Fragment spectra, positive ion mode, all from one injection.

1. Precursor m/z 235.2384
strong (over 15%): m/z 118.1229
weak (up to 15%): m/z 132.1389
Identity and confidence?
Best ion formula, uncertain: C12H31N2O2+. Confidence 0.81. Retention time: 1657 s.
Fragment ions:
- m/z 118.1229 C6H16NO+ (C6H15NO lost)
- m/z 132.1389 C7H18NO+ (C5H13NO lost)

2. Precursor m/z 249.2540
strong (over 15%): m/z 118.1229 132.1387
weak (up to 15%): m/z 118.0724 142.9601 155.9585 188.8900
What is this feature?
Low-mass fragments fit 132.1387 C7H18NO+, 118.1229 C6H16NO+. Retention time: 1529 s.

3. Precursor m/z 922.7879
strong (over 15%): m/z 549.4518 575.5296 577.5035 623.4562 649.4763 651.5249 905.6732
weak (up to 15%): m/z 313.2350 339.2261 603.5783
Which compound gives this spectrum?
Best ion formula, uncertain: C59H104NO6+. Retention time: 1649 s.

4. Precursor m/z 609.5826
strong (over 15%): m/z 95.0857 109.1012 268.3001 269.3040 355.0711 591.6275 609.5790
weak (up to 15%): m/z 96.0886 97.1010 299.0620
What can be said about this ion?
Low-mass fragments fit 109.1012 C8H13+, 97.1010 C7H13+, 95.0857 C7H11+. Retention time: 1525 s.

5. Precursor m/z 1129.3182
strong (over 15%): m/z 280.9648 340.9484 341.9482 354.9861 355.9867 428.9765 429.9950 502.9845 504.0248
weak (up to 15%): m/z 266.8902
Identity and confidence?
Reads as siloxane background ion. A better scan would help confirm this. Confidence 0.93. Retention time: 1538 s.

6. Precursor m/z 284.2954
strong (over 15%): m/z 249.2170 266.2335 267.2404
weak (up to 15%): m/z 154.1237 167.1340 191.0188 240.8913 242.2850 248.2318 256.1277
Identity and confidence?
Best ion formula, uncertain: C18H38NO+. Some main peaks are unassigned, so the spectrum may be mixed. Retention time: 1628 s.

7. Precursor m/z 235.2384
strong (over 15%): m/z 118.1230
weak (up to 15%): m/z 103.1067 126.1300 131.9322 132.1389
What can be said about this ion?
Best ion formula, uncertain: C12H31N2O2+. Confidence 0.85. Retention time: 1592 s.
Fragment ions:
- m/z 118.1230 C6H16NO+ (C6H15NO lost)
- m/z 132.1389 C7H18NO+ (C5H13NO lost)

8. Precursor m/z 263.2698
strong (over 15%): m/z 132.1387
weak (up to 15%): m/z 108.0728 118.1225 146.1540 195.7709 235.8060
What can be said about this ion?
Best ion formula, uncertain: C14H35N2O2+. A better scan would help confirm this. Confidence 0.70. Retention time: 1601 s.
Fragment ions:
- m/z 132.1387 C7H18NO+ (C7H17NO lost)
- m/z 146.1540 C8H20NO+ (C6H15NO lost)

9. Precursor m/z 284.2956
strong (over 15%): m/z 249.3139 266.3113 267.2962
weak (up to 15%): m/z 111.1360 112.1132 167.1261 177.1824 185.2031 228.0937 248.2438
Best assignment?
Best ion formula, uncertain: C18H38NO+. Some main peaks are unassigned, so the spectrum may be mixed. Retention time: 1644 s.

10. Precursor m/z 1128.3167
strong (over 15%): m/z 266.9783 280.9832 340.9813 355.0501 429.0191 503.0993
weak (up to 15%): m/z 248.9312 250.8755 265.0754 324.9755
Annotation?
Reads as siloxane background ion. A better scan would help confirm this. Confidence 0.93. Retention time: 1548 s.

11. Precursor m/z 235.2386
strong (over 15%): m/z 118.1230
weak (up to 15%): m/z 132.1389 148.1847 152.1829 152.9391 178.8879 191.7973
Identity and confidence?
Best ion formula, uncertain: C12H31N2O2+. Confidence 0.81. Retention time: 1603 s.
Fragment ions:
- m/z 118.1230 C6H16NO+ (C6H15NO lost)
- m/z 132.1389 C7H18NO+ (C5H13NO lost)

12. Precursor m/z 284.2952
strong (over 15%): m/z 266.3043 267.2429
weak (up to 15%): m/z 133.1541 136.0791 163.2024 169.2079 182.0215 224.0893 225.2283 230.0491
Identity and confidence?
Best ion formula, uncertain: C18H38NO+. Some main peaks are unassigned, so the spectrum may be mixed. Retention time: 1691 s.

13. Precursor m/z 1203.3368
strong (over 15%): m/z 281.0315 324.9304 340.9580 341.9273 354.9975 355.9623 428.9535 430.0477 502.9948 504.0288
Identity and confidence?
Reads as siloxane background ion. A better scan would help confirm this. Confidence 0.93. Retention time: 1559 s.

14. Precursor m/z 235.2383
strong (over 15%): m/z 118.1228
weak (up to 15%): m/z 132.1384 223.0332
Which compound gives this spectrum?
Best ion formula, uncertain: C12H31N2O2+. Confidence 0.81. Retention time: 1645 s.
Fragment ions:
- m/z 118.1228 C6H16NO+ (C6H15NO lost)

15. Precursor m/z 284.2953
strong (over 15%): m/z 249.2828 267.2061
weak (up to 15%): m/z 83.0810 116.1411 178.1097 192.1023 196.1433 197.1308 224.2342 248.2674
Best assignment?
Best ion formula, uncertain: C18H38NO+. Some main peaks are unassigned, so the spectrum may be mixed. Retention time: 1655 s.

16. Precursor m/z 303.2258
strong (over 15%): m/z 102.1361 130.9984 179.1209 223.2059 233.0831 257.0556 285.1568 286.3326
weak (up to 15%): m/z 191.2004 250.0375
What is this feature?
Composition C13H32N2NaO4+; not identified further. Another ion of the same compound would help confirm this. Some main peaks are unassigned, so the spectrum may be mixed. Retention time: 1634 s.

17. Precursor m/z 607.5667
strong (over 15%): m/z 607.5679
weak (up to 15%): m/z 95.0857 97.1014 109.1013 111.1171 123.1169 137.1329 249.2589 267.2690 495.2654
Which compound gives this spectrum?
Composition C39H75O4+; not identified further. Class: Glycerolipids. Confidence 1.00. Retention time: 1528 s.
Fragment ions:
- m/z 95.0857 C7H11+
- m/z 97.1014 C7H13+
- m/z 109.1013 C8H13+
- m/z 111.1171 C8H15+
- m/z 123.1169 C9H15+
- m/z 137.1329 C10H17+
- m/z 249.2589 C18H33+
- m/z 267.2690 C18H35O+
- m/z 607.5679 C39H75O4+ (precursor)

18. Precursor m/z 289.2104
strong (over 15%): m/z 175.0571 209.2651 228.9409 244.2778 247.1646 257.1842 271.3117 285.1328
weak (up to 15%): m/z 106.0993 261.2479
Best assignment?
Neutral losses: CH4O to 257.1842, C3H6 to 247.1646. Retention time: 1628 s.

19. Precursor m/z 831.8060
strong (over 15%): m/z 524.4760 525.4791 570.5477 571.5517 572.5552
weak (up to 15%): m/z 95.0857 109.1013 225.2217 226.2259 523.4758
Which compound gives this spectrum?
Low-mass fragments fit 109.1013 C8H13+, 95.0857 C7H11+. Retention time: 1670 s.

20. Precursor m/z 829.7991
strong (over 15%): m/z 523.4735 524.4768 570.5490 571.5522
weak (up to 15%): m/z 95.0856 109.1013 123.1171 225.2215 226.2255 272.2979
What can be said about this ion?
Low-mass fragments fit 109.1013 C8H13+, 95.0856 C7H11+. Retention time: 1679 s.

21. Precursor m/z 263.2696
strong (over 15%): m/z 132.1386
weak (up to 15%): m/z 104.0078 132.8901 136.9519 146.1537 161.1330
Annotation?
Best ion formula, uncertain: C14H35N2O2+. Confidence 0.71. Retention time: 1572 s.
Fragment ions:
- m/z 132.1386 C7H18NO+ (C7H17NO lost)
- m/z 146.1537 C8H20NO+ (C6H15NO lost)

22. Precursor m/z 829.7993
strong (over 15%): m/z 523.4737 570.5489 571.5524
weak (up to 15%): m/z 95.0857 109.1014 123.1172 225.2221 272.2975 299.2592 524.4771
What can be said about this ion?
Low-mass fragments fit 109.1014 C8H13+, 95.0857 C7H11+. Retention time: 1669 s.

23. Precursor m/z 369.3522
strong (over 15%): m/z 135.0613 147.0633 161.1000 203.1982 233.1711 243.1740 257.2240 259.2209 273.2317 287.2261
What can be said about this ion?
Composition C27H45+; not identified further. A better scan would help confirm this. Some main peaks are unassigned, so the spectrum may be mixed. Retention time: 1686 s.

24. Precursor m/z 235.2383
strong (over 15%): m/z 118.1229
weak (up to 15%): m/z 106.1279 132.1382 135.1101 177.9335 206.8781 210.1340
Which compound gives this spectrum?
Best ion formula, uncertain: C12H31N2O2+. Confidence 0.71. Retention time: 1624 s.
Fragment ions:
- m/z 118.1229 C6H16NO+ (C6H15NO lost)
- m/z 132.1382 C7H18NO+ (C5H13NO lost)

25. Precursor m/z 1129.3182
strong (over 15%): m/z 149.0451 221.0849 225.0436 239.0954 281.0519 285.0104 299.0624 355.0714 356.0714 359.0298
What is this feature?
Low-mass fragments fit 149.0451 C5H9O5+. Retention time: 1538 s.

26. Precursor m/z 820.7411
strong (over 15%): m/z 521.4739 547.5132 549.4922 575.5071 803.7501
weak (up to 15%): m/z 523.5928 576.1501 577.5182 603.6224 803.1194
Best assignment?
Composition C51H98NO6+; not identified further. Retention time: 1643 s.

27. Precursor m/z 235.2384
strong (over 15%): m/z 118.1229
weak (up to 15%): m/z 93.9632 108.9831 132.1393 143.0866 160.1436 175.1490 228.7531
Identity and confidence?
Best ion formula, uncertain: C12H31N2O2+. Confidence 0.86. Retention time: 1551 s.
Fragment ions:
- m/z 118.1229 C6H16NO+ (C6H15NO lost)
- m/z 132.1393 C7H18NO+ (C5H13NO lost)

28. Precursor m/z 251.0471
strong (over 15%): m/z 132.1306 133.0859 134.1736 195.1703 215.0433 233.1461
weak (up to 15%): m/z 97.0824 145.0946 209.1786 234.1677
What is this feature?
Unassigned. Retention time: 1647 s.

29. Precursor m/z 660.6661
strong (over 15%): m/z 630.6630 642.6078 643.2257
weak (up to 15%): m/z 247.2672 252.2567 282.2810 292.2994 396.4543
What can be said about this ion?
Composition C44H86NO2+; not identified further. A better scan would help confirm this. Some main peaks are unassigned, so the spectrum may be mixed. Retention time: 1577 s.

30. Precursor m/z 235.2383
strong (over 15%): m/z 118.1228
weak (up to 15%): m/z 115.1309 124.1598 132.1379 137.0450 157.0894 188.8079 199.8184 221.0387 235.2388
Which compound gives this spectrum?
Best ion formula, uncertain: C12H31N2O2+. Confidence 0.69. Retention time: 1569 s.
Fragment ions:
- m/z 118.1228 C6H16NO+ (C6H15NO lost)
- m/z 132.1379 C7H18NO+ (C5H13NO lost)
- m/z 235.2388 C12H31N2O2+ (precursor)

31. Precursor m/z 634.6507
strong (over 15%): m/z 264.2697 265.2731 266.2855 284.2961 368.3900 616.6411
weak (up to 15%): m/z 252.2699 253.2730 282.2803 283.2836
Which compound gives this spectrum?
Best ion formula, uncertain: C42H84NO2+. Confidence 0.59. Retention time: 1531 s.
Structure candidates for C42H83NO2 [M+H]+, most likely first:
- N-[(E,2S,3R)-3-hydroxyoctadec-4-en-2-yl]tetracosanamide, CCCCCCCCCCCCCC=CC(O)C(C)NC(=O)CCCCCCCCCCCCCCCCCCCCCCC (12%)
- CCCCCCCCCCCCCC=CC(O)CCNC(=O)CCCCCCCCCCCCCCCCCCCCCCC (in silico) (5%)
- CCCCCCCCCCCCCC=CCC(CO)NC(=O)CCCCCCCCCCCCCCCCCCCCCCC (in silico) (3%)
- other (80%)
Fragment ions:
- m/z 252.2699 C17H34N+
- m/z 264.2697 C18H34N+
- m/z 266.2855 C18H36N+
- m/z 282.2803 C18H36NO+
- m/z 284.2961 C18H38NO+
- m/z 368.3900 C24H50NO+
- m/z 616.6411 C42H82NO+ (H2O lost)

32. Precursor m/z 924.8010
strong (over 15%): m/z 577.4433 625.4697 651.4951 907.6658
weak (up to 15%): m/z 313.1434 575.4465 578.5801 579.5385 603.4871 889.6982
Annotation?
Composition C59H106NO6+; not identified further. A better scan would help confirm this. Some main peaks are unassigned, so the spectrum may be mixed. Retention time: 1665 s.

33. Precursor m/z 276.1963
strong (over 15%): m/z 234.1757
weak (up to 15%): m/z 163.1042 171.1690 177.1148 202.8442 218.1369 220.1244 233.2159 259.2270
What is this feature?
Composition C17H26NO2+; not identified further. A better scan would help confirm this. Some main peaks are unassigned, so the spectrum may be mixed. Retention time: 1620 s.

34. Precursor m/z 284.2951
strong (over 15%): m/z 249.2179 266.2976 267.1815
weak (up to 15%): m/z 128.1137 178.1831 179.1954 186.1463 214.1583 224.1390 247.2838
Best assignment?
Best ion formula, uncertain: C18H38NO+. Some main peaks are unassigned, so the spectrum may be mixed. Retention time: 1679 s.

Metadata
Species: Homo sapiens
MS platform: LTQ Orbitrap Velos
Strain: HEK293T-ACE2
Material: cells
Treatment: mock infection
Data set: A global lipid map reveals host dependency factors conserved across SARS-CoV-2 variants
